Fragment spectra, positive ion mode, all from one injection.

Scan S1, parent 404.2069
{"mz_array": [93.071, 105.069, 106.072, 121.065, 122.071, 129.054, 147.063, 267.120, 286.100, 387.176], "intensity_array": [12, 100, 6, 43, 4, 13, 11, 8, 4, 4], "ann": ["", "C8H9+", "", "C8H9O+", "", "", "", "", "", ""]}
Assignment: Ion C23H26N5O2+, likely [M+H]+ of C23H25N5O2; structure open. This scan alone may not settle the call. Estimated probability 0.79. Retention 240 s.

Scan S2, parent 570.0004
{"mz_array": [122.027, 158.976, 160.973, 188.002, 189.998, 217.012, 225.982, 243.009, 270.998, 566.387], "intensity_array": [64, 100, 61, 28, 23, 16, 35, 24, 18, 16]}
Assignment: Formula: undetermined. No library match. Retention 237 s.

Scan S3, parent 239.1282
{"mz_array": [91.052, 105.033, 106.038, 110.070, 110.978, 117.088, 163.076, 164.075, 171.033, 180.073], "intensity_array": [13, 100, 7, 6, 6, 12, 73, 8, 6, 6], "ann": ["", "C7H5O+ (C6H14O3 lost)", "", "", "", "", "C10H11O2+ (C3H8O2 lost)", "", "", ""]}
Assignment: Ion C13H19O4+, likely [M+H]+ of C13H18O4; structure open. Class: Benzene and substituted derivatives. This scan alone may not settle the call. Estimated probability 0.93. Retention 244 s.
Chance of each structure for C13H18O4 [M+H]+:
- 30% 1-(2-hydroxypropoxy)propan-2-yl benzoate, CC(O)COCC(C)OC(=O)c1ccccc1
- 11% 3-(3-hydroxypropoxy)propyl benzoate, O=C(OCCCOCCCO)c1ccccc1
- 5% 2-(2-hydroxypropoxy)propyl benzoate, CC(O)COC(C)COC(=O)c1ccccc1
- 5% 1-(1-hydroxypropan-2-yloxy)propan-2-yl benzoate, CC(CO)OCC(C)OC(=O)c1ccccc1
- 3% 2-(1-hydroxypropan-2-yloxy)propyl benzoate, CC(CO)OC(C)COC(=O)c1ccccc1
- 46% something else

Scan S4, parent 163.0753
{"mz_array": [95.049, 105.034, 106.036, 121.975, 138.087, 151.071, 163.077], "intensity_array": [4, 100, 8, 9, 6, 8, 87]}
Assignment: Tentative formulas, best first: C10H11O2+, score 0.74. If C10H11O2+: main product ions: 105.034 C7H5O+, 95.049 C6H7O+. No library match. Retention 252 s.

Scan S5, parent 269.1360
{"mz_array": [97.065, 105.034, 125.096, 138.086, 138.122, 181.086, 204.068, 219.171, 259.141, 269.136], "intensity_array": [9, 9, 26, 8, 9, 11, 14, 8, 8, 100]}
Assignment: Tentative composition C12H22NaO5+. This ion alone may not settle the call. Retention 245 s.

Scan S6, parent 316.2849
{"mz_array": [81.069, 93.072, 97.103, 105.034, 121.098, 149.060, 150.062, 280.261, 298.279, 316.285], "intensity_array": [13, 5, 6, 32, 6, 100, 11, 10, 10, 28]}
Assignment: Tentative composition C18H38NO3+. Retention 253 s.

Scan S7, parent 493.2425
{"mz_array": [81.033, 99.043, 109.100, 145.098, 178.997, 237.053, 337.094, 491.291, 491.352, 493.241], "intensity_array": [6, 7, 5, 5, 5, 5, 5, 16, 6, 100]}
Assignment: Tentative composition C24H38NaO9+. This ion alone may not settle the call. Retention 239 s.

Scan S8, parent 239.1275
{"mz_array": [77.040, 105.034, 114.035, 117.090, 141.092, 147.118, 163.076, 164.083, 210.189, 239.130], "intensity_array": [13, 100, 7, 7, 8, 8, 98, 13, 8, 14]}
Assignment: Ion formula C13H19O4+; adduct and structure open. This scan alone may not settle the call. Retention 256 s.

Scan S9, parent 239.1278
{"mz_array": [77.037, 99.083, 101.091, 105.032, 106.038, 118.063, 128.112, 163.075, 164.080, 165.085], "intensity_array": [19, 11, 7, 60, 11, 7, 13, 100, 18, 13], "ann": ["", "", "", "C7H5O+ (C6H14O3 lost)", "", "", "", "C10H11O2+ (C3H8O2 lost)", "", ""]}
Assignment: Ion C13H19O4+, likely [M+H]+ of C13H18O4; structure open. Class: Benzene and substituted derivatives. This scan alone may not settle the call. Estimated probability 0.93. Retention 245 s.
Chance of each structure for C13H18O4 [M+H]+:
- 17% 1-(2-hydroxypropoxy)propan-2-yl benzoate, CC(O)COCC(C)OC(=O)c1ccccc1
- 8% 1-(1-hydroxypropan-2-yloxy)propan-2-yl benzoate, CC(CO)OCC(C)OC(=O)c1ccccc1
- 8% 2-(2-hydroxypropoxy)propyl benzoate, CC(O)COC(C)COC(=O)c1ccccc1
- 5% 3-(3-hydroxypropoxy)propyl benzoate, O=C(OCCCOCCCO)c1ccccc1
- 4% 2-(1-hydroxypropan-2-yloxy)propyl benzoate, CC(CO)OC(C)COC(=O)c1ccccc1
- 58% something else

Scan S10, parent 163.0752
{"mz_array": [84.959, 95.045, 95.081, 105.034, 106.036, 117.050, 129.994, 131.048, 147.006, 163.076], "intensity_array": [6, 6, 5, 100, 13, 6, 5, 8, 4, 47], "ann": ["", "", "", "C7H5O+ (C3H6O lost)", "", "", "", "C9H7O+ (CH4O lost)", "", "C10H11O2+ (precursor)"]}
Assignment: Ion formula C10H11O2+; adduct and structure open. This scan alone may not settle the call. Estimated probability 0.98. Retention 250 s.
Chance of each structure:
- 26% Allyl benzoate, C=CCOC(=O)c1ccccc1 as [M+H]+
- 21% Benzoylacetone, CC(=O)CC(=O)c1ccccc1 as [M+H]+
- 3% 3-hydroxypropyl benzoate, O=C(OCCCO)c1ccccc1 as [M+H-H2O]+
- 3% cyclopropyl benzoate, O=C(OC1CC1)c1ccccc1 as [M+H]+
- 47% something else

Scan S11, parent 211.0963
{"mz_array": [82.988, 97.966, 105.033, 106.034, 123.079, 125.094, 139.053, 149.059, 193.065, 202.041], "intensity_array": [23, 4, 54, 10, 6, 5, 5, 100, 4, 4], "ann": ["", "", "C7H5O+ (C4H10O3 lost)", "", "", "", "", "C9H9O2+ (C2H6O2 lost)", "", ""]}
Assignment: Tentatively 2-(2-Hydroxyethoxy)ethyl benzoate, O=C(OCCOCCO)c1ccccc1 (C11H14O4, [M+H]+). This scan alone may not settle the call. Estimated probability 0.51. Retention 230 s.
Chance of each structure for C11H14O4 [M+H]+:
- 51% 2-(2-Hydroxyethoxy)ethyl benzoate, O=C(OCCOCCO)c1ccccc1
- 49% something else

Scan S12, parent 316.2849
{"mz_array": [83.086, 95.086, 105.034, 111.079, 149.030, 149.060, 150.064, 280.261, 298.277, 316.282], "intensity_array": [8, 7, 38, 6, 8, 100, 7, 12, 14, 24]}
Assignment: Tentative composition C18H38NO3+. Retention 255 s.

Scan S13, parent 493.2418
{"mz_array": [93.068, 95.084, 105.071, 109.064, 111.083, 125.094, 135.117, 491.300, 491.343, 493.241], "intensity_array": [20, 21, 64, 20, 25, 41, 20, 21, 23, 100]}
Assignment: Tentative composition C24H38NaO9+. This ion alone may not settle the call. Retention 240 s.

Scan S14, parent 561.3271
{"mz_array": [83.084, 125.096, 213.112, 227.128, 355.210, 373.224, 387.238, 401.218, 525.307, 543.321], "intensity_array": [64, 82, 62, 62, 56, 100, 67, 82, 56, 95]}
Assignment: Ion formula C28H49O11+; adduct and structure open. Retention 250 s.

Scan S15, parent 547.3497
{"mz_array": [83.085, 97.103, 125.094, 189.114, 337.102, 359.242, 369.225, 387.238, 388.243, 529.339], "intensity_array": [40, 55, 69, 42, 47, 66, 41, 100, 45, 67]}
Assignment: Tentative composition C28H51O10+. This scan alone may not settle the call. Retention 256 s.

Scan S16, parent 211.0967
{"mz_array": [77.038, 82.989, 86.097, 99.081, 105.034, 139.050, 149.060, 150.065, 152.027, 193.127], "intensity_array": [8, 50, 6, 14, 73, 22, 100, 11, 6, 8], "ann": ["C6H5+ (C5H10O4 lost)", "", "", "C6H11O+ (C5H4O3 lost)", "C7H5O+ (C4H10O3 lost)", "", "C9H9O2+ (C2H6O2 lost)", "", "", ""]}
Assignment: Ion C11H15O4+, likely [M+H]+ of C11H14O4; structure open. Estimated probability 0.81. Retention 229 s.
Chance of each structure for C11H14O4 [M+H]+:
- 43% 2-(2-Hydroxyethoxy)ethyl benzoate, O=C(OCCOCCO)c1ccccc1
- 5% 2-(methoxymethoxy)ethyl benzoate, COCOCCOC(=O)c1ccccc1
- 52% something else

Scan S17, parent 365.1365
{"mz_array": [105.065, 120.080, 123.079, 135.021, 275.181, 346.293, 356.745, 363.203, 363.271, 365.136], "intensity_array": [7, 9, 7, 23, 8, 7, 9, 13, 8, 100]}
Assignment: By mass alone: 120.080 C8H10N+, 105.065 C3H9N2O2+. Possible markers: 120.080 (phenylalanine immonium). Formula: undetermined. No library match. Retention 253 s.

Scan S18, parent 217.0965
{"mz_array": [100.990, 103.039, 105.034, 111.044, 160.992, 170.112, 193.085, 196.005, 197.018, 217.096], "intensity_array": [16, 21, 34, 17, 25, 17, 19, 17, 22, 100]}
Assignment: Tentative composition C12H13N2O2+. This scan alone may not settle the call. Much of the strong signal is not assigned to this ion. Retention 230 s.

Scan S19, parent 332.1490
{"mz_array": [98.056, 105.032, 125.096, 143.106, 149.059, 150.062, 171.100, 177.163, 189.111, 203.114], "intensity_array": [6, 22, 7, 5, 100, 5, 8, 12, 11, 5], "ann": ["", "", "C8H13O+", "C8H15O2+ (C10H7NO3 lost)", "C9H9O2+ (C9H13NO3 lost)", "", "C9H15O3+ (C9H7NO2 lost)", "", "C9H17O4+ (C9H5NO lost)", ""]}
Assignment: Tentative composition C18H22NO5+. Estimated probability 0.90. Retention 238 s.

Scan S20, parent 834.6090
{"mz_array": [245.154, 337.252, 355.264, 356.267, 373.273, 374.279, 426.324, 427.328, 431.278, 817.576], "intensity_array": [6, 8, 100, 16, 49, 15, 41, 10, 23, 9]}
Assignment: Ion formula C48H84NO10+; adduct and structure open. Retention 234 s.

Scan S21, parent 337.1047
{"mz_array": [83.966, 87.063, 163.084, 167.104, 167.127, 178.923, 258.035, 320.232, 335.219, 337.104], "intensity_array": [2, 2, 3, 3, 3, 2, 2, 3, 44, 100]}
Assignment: Ion formula C18H18NaO5+; adduct and structure open. This ion alone may not settle the call. Retention 249 s.

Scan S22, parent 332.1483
{"mz_array": [105.032, 109.101, 126.971, 149.060, 150.063, 165.125, 189.041, 201.048, 219.052, 321.124], "intensity_array": [21, 5, 7, 100, 9, 5, 5, 6, 9, 6], "ann": ["", "C8H13+", "", "C9H9O2+ (C9H13NO3 lost)", "", "", "", "", "", ""]}
Assignment: Ion formula C18H22NO5+; adduct and structure open. This scan alone may not settle the call. Estimated probability 0.95. Retention 247 s.

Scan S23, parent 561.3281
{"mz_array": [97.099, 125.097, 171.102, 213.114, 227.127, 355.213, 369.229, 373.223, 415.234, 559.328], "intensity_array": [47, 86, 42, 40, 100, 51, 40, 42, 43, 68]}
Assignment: Ion formula C28H49O11+; adduct and structure open. This scan alone may not settle the call. Retention 252 s.

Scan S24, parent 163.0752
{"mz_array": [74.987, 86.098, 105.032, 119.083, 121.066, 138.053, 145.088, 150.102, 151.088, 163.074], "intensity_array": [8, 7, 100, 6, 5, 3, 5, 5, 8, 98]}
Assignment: Ion formula C10H11O2+; adduct and structure open. This scan alone may not settle the call. Retention 245 s.

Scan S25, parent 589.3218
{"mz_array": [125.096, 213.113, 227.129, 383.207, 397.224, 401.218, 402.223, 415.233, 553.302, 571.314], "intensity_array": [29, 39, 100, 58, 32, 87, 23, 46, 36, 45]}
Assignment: Ion formula C29H49O12+; adduct and structure open. Retention 256 s.

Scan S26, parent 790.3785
{"mz_array": [105.069, 106.073, 121.064, 129.054, 147.065, 267.123, 387.181, 388.185, 409.163, 410.164], "intensity_array": [100, 7, 62, 10, 9, 19, 85, 18, 94, 7], "ann": ["C8H9+", "", "C8H9O+", "C6H9O3+", "C6H11O4+", "", "C22H27O6+", "", "C24H25O6+", ""]}
Assignment: Tentative composition C44H56NO12+. This ion alone may not settle the call. Estimated probability 0.66. Retention 240 s.

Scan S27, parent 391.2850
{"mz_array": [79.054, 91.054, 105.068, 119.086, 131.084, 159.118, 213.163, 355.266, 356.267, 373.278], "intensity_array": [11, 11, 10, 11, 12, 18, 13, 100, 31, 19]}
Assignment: Ion C24H39O4+, likely [M+H]+ of C24H38O4; structure open. Retention 235 s.

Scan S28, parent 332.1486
{"mz_array": [80.059, 81.069, 98.983, 105.032, 105.074, 106.037, 149.060, 150.062, 303.061, 330.201], "intensity_array": [3, 4, 4, 10, 7, 4, 100, 8, 3, 19], "ann": ["", "", "", "", "", "", "C9H9O2+ (C9H13NO3 lost)", "", "", ""]}
Assignment: Ion formula C18H22NO5+; adduct and structure open. This scan alone may not settle the call. Estimated probability 0.95. Retention 254 s.

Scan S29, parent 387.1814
{"mz_array": [85.028, 105.071, 106.076, 111.045, 121.065, 163.112, 171.115, 202.104, 385.186, 385.273], "intensity_array": [16, 100, 9, 8, 34, 8, 9, 7, 10, 8], "ann": ["C4H5O2+", "C8H9+", "", "C6H7O2+", "C8H9O+", "", "", "", "", ""]}
Assignment: Ion C22H27O6+, likely [M+H]+ of C22H26O6; structure open. This scan alone may not settle the call. Estimated probability 0.75. Retention 246 s.
Chance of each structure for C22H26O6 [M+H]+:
- 31% Cc1ccc(C2OC3COC(c4ccc(C)cc4)OC3C(C(O)CO)O2)cc1
- 12% Cc1cccc(C2OC3COC(c4cccc(C)c4)OC3C(C(O)CO)O2)c1
- 7% Cc1ccccc1C1OC2COC(c3ccccc3C)OC2C(C(O)CO)O1
- 4% Cc1ccc(C2OC3COC(c4ccccc4C)OC3C(C(O)CO)O2)cc1
- 46% something else

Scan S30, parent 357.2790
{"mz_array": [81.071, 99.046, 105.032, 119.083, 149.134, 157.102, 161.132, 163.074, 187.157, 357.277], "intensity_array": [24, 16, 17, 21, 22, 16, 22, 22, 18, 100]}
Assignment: Ion formula C24H37O2+; adduct and structure open. Retention 244 s.

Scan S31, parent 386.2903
{"mz_array": [81.068, 83.084, 95.085, 105.069, 109.102, 121.064, 165.164, 183.175, 327.215, 386.291], "intensity_array": [3, 5, 11, 7, 5, 3, 5, 14, 3, 100], "ann": ["", "", "C7H11+", "C8H9+", "C8H13+", "C8H9O+", "C12H21+", "", "", "C21H40NO5+ (precursor)"]}
Assignment: Tentative composition C21H40NO5+. This scan alone may not settle the call. Estimated probability 0.84. Retention 237 s.
Chance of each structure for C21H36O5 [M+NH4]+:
- 19% Carboprost, CCCCCC(C)(O)C=CC1C(O)CC(O)C1CC=CCCCC(=O)O
- 81% something else

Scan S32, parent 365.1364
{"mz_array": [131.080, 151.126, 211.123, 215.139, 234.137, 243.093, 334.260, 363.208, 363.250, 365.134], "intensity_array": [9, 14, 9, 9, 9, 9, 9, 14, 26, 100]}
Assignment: Tentative composition C20H22NaO5+. This scan alone may not settle the call. Retention 239 s.

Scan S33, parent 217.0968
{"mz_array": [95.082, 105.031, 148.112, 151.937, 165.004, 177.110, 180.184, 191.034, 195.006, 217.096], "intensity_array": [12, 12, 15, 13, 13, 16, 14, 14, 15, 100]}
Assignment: Tentative composition C12H13N2O2+. This scan alone may not settle the call. Retention 228 s.

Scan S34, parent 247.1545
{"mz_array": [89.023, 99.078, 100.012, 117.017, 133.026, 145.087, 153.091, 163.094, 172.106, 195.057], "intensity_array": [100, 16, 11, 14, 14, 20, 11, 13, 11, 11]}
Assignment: Ion formula C12H23O5+; adduct and structure open. This scan alone may not settle the call. Retention 244 s.

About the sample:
Organism or sample type: Homo sapiens
Mass spectrometer: maXis
Study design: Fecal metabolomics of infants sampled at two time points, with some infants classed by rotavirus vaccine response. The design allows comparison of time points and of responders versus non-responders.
This injection: extract: ethanol extraction; material: stool; recent antibiotic use: <1 week
Study: CMI - UVA Fecal Metabolomics 10.11.2018
